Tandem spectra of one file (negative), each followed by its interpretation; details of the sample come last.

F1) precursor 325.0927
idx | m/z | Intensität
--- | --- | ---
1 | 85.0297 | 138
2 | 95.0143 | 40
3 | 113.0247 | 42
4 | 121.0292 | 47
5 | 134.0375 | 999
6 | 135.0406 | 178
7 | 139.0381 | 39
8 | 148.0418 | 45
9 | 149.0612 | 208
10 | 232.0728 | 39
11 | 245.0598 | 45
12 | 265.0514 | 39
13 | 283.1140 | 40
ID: Ion C15H17O8-, likely [M-H]- of C15H18O8; structure open. Class: Organooxygen compounds. Retention time: 3.8 min. CE 15.
Possible structures for C15H18O8 [M-H]- (probability): 45% 4-vinylguaiacol glucuronide, C=Cc1ccc(OC2OC(C(=O)O)C(O)C(O)C2O)c(OC)c1; 55% not listed
Fragment ions: 149.0612 C9H9O2-; 121.0292 C7H5O2-; 113.0247 C5H5O3-; 95.0143 C5H3O2-; 85.0297 C4H5O2-

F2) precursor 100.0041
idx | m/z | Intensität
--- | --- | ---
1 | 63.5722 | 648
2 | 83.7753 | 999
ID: Ion formula probably C3H2NO3-. A better scan would help confirm this. Some main peaks are unassigned, so the spectrum may be mixed. Retention time: 3.8 min. CE 15.

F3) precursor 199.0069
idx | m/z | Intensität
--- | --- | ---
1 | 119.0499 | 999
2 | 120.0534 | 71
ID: Ion C8H7O4S-, likely [M-H]- of C8H8O4S; structure open. Retention time: 3.8 min. CE 15.
Possible structures for C8H8O4S [M-H]- (probability): 21% 4-vinylphenol sulfate, C=Cc1ccc(OS(=O)(=O)O)cc1; 79% not listed
Fragment ions: 119.0499 C8H7O-

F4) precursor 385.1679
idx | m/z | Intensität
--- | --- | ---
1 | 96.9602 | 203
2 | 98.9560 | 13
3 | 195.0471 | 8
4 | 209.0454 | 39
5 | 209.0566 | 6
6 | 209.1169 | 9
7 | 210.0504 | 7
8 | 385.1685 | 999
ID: Ion C19H29O6S-, likely [M-H]- of C19H30O6S; structure open. Class: Steroids and steroid derivatives. A better scan would help confirm this. Retention time: 3.9 min. CE 15.
Possible structures for C19H30O6S [M-H]- (probability): 9% CC12CCC(OS(=O)(=O)O)CC1=CCC1C2CCC2(C)C(O)C(O)CC12; 7% CC12CCC3C(CCC4C(O)C(OS(=O)(=O)O)CCC43C)C1CCC2=O; 7% 11-beta-Hydroxyandrosterone-3-sulfate, CC12CC(O)C3C(CCC4CC(OS(=O)(=O)O)CCC43C)C1CCC2=O; 3% CC12CCC(O)CC1=CC(O)C1C2CCC2(C)C(OS(=O)(=O)O)CCC12; 74% not listed
Fragment ions: 385.1685 C19H29O6S- precursor; 209.1169 C12H17O3-; 209.0454 C10H9O5-; 96.9602 HO4S-

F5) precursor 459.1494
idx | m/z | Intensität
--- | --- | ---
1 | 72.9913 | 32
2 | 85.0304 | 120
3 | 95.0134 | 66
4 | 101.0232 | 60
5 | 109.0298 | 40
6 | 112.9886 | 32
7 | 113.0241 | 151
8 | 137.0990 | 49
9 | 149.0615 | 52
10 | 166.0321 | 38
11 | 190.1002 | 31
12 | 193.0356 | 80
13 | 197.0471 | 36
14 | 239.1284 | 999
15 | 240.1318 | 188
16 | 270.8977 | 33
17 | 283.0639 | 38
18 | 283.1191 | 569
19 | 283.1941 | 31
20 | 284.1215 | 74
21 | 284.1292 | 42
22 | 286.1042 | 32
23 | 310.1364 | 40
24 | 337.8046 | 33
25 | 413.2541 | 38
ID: Ion formula probably C20H27O12-. A better scan would help confirm this. Retention time: 3.9 min. CE 15.
Fragment ions: 283.1191 C14H19O6-; 239.1284 C13H19O4-; 193.0356 C6H9O7-; 149.0615 C9H9O2-; 113.0241 C5H5O3-; 109.0298 C6H5O2-; 101.0232 C4H5O3-; 95.0134 C5H3O2-; 85.0304 C4H5O2-

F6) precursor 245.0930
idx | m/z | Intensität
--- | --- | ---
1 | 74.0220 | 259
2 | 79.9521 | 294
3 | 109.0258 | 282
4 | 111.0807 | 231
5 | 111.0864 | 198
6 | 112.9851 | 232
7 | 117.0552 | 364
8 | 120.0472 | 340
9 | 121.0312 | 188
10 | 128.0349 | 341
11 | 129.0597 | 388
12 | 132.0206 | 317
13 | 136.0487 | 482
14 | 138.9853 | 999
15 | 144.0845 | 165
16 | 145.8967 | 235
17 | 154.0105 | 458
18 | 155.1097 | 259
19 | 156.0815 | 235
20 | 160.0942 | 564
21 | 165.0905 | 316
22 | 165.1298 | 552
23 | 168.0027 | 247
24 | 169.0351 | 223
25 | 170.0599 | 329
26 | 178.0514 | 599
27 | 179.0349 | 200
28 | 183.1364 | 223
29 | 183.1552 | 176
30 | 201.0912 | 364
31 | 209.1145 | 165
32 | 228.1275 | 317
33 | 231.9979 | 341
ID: Ion formula probably C13H13N2O3-. A better scan would help confirm this. Some main peaks are unassigned, so the spectrum may be mixed. Retention time: 3.9 min. CE 15.

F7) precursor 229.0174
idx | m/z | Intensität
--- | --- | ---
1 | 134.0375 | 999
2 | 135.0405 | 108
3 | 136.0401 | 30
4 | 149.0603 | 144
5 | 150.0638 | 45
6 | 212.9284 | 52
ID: Ion C9H9O5S-, likely [M-H]- of C9H10O5S; structure open. A better scan would help confirm this. Retention time: 3.9 min. CE 15.
Possible structures for C9H10O5S [M-H]- (probability): 13% CC=Cc1cc(O)cc(OS(=O)(=O)O)c1 (in silico); 87% not listed
Fragment ions: 149.0603 C9H9O2-

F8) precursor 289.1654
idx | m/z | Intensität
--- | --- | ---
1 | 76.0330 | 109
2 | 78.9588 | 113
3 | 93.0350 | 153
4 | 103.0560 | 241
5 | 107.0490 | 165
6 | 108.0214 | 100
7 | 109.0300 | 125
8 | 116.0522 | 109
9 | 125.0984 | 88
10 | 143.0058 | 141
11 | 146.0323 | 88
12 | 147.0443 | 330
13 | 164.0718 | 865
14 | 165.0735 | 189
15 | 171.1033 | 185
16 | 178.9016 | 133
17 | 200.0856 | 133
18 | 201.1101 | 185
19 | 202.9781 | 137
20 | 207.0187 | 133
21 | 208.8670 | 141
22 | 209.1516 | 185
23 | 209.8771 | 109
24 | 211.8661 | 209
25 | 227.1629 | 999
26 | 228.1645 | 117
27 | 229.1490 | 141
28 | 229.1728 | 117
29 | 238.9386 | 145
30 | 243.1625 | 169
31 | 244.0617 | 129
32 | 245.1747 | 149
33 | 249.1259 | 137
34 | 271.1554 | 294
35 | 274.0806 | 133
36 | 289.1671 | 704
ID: Ion formula probably C14H25O6-. Some main peaks are unassigned, so the spectrum may be mixed. Retention time: 3.9 min. CE 15.

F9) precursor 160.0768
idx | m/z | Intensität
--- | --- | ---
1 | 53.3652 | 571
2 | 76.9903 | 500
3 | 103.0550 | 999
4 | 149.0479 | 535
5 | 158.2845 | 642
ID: Ion C10H10NO-, likely [M-H]- of C10H11NO; structure open. Some main peaks are unassigned, so the spectrum may be mixed. Retention time: 4.0 min. CE 15.

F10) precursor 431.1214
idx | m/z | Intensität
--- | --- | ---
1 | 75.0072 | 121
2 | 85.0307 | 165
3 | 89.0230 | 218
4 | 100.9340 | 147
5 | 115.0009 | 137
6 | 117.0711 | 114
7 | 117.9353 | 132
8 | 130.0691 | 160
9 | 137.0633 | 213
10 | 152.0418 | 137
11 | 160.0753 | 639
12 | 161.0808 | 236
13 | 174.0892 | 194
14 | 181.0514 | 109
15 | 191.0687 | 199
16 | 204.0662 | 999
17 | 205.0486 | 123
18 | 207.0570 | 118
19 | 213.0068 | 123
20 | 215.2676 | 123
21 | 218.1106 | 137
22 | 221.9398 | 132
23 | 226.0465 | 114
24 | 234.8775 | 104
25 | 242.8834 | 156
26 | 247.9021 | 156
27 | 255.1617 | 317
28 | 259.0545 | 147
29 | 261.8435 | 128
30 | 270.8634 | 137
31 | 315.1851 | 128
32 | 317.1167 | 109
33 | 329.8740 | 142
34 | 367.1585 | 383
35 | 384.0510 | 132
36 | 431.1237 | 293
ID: Candidate ion formulas, none certain: C20H23N4O3S2- 0.08. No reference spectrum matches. Retention time: 4.0 min. CE 15.

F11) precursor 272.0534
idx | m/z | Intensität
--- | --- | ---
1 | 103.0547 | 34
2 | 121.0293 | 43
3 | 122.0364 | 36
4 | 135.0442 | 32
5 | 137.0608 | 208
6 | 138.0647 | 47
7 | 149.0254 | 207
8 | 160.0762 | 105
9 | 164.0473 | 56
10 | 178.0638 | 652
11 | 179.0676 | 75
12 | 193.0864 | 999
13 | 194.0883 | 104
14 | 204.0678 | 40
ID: Ion formula probably C12H11NNaO5-. This ion alone may not settle the call. Retention time: 4.0 min. CE 15.
Fragment ions: 204.0678 C11H10NO3-; 164.0473 C10H7NNa-; 160.0762 C10H10NO-; 149.0254 C8H5O3-; 137.0608 C8H9O2-; 121.0293 C7H5O2-

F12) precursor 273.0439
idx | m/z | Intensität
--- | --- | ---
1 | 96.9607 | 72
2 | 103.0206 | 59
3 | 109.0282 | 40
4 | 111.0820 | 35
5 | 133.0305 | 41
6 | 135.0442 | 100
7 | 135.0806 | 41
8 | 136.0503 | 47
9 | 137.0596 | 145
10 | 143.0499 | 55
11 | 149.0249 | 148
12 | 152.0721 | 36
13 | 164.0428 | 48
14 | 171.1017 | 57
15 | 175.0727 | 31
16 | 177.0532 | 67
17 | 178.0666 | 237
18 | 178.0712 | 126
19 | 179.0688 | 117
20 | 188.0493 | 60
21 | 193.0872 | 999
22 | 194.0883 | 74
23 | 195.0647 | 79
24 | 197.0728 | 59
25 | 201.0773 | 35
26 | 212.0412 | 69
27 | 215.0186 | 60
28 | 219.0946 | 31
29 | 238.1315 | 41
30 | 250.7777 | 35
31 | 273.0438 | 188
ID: Ion formula probably C11H13O6S-. A better scan would help confirm this. Retention time: 4.1 min. CE 15.
Fragment ions: 273.0438 C11H13O6S- precursor; 195.0647 C10H11O4-; 193.0872 C11H13O3-; 149.0249 C8H5O3-; 143.0499 C10H7O-; 137.0596 C8H9O2-; 135.0806 C9H11O-; 135.0442 C8H7O2-; 133.0305 C8H5O2-; 96.9607 HO4S-

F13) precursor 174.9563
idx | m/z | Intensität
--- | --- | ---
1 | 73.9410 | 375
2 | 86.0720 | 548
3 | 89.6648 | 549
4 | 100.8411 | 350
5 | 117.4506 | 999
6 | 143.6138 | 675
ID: Reads as inorganic or metal-containing ion. A better scan would help confirm this. The spectrum may be mixed. Retention time: 4.1 min. CE 15.

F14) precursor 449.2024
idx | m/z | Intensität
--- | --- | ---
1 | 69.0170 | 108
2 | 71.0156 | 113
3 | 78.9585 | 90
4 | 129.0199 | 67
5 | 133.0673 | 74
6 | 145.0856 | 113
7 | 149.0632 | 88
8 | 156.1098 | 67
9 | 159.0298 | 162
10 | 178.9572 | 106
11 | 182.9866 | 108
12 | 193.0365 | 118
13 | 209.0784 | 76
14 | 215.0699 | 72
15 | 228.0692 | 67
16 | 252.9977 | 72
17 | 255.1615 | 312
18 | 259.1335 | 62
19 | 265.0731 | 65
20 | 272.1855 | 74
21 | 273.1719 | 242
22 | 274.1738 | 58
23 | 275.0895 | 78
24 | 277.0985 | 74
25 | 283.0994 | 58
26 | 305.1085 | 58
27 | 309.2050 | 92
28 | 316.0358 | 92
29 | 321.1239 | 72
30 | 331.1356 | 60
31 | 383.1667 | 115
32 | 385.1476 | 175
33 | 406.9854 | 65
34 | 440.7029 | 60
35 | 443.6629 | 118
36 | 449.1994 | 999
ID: Precursor loses C6H8O6 to 273.1719. No confident formula. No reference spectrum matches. Retention time: 4.1 min. CE 15.

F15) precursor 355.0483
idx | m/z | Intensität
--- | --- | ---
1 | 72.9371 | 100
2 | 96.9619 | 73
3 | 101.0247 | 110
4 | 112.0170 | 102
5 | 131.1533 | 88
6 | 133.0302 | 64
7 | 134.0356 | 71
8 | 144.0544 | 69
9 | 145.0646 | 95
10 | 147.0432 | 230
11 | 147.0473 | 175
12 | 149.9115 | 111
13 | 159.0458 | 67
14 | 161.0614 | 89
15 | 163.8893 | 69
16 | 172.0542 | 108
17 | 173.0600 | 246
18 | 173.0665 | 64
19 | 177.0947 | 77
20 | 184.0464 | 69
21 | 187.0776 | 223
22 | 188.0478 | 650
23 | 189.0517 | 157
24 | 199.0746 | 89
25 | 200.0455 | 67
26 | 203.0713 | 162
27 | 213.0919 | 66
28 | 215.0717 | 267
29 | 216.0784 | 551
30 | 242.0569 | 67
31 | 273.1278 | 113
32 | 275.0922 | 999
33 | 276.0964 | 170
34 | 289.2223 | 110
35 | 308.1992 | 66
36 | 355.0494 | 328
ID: Ion formula probably C15H15O8S-. This ion alone may not settle the call. Retention time: 4.2 min. CE 15.
Fragment ions: 355.0494 C15H15O8S- precursor; 275.0922 C15H15O5-; 215.0717 C13H11O3-; 213.0919 C14H13O2-; 203.0713 C12H11O3-; 199.0746 C13H11O2-; 187.0776 C12H11O2-; 173.0600 C11H9O2-; 161.0614 C10H9O2-; 159.0458 C10H7O2-; 145.0646 C10H9O-; 133.0302 C8H5O2-; 101.0247 C4H5O3-

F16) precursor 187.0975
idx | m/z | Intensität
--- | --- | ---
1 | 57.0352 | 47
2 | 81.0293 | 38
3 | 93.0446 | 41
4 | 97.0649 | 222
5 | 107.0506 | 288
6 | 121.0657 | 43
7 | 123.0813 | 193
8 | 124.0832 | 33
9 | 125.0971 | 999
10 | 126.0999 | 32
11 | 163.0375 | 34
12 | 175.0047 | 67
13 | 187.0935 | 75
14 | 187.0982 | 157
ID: [M-H]- of C9H16O4, probably Azelaic acid, O=C(O)CCCCCCCC(=O)O. Class: Fatty Acyls. Retention time: 4.2 min. CE 15.
Possible structures for C9H16O4 [M-H]- (probability): 85% Azelaic acid, O=C(O)CCCCCCCC(=O)O; 15% not listed
Fragment ions: 187.0982 C9H15O4- precursor; 125.0971 C8H13O-; 123.0813 C8H11O-; 121.0657 C8H9O-; 107.0506 C7H7O-; 97.0649 C6H9O-; 57.0352 C3H5O-

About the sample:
Mass spectrometer: Waters SYNAPT G2-S
